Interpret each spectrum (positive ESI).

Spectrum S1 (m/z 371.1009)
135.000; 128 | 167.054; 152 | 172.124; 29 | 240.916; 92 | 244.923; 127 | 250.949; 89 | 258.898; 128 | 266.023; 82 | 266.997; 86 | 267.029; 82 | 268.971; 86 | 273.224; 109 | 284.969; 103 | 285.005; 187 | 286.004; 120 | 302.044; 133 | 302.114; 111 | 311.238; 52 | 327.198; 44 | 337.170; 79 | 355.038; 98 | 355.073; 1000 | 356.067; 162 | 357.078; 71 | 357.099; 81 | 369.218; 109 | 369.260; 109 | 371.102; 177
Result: Likely siloxane background ion. A better scan would help confirm this. Observed at 9.0 min.

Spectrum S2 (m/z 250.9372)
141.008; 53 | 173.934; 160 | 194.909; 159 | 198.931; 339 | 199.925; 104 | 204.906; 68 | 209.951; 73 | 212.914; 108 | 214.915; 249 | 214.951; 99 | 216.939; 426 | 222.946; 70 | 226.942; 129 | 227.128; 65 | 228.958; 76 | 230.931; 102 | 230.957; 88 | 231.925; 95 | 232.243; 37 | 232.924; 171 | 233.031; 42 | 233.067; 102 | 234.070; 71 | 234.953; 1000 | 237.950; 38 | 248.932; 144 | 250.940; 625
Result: Precursor loses HF to 230.931, 2 H2O to 214.915. Observed at 4.5 min.

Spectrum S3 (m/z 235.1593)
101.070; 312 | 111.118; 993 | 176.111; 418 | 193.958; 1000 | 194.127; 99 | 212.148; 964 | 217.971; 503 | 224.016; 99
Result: Unassigned. Observed at 7.2 min.

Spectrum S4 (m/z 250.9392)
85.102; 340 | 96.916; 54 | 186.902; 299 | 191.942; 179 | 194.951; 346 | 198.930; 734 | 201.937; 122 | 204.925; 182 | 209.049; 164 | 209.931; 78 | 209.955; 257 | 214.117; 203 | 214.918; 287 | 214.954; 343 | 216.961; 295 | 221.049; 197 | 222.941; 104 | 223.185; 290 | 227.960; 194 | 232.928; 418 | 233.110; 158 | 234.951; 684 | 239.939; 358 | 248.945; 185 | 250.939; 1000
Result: Precursor loses H2O to 232.928, 2 H2O to 214.918. Observed at 5.3 min.

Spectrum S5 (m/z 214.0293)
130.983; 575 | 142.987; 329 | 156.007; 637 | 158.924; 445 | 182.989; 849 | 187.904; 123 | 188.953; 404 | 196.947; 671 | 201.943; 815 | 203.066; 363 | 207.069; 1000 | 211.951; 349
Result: Tentative composition C5H13NO4PS+. Observed at 2.5 min.

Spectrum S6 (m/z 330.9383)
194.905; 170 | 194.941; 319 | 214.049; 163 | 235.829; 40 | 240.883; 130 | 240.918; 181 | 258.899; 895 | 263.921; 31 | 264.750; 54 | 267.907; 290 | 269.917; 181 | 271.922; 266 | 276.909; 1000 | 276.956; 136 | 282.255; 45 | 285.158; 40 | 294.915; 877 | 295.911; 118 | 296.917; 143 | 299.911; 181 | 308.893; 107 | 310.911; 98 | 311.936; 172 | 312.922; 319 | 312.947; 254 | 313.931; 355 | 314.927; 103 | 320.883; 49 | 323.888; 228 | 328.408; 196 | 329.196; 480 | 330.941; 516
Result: Precursor loses 2 H2O to 294.915, 3 H2O to 276.909. Observed at 2.9 min.

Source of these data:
Acquired on: maXis
Run type: pooled QC
Method: C18 reverse phase, ESI positive, maXis
Data set: Shiseido skin samples
Tags: skin, beauty products
MassIVE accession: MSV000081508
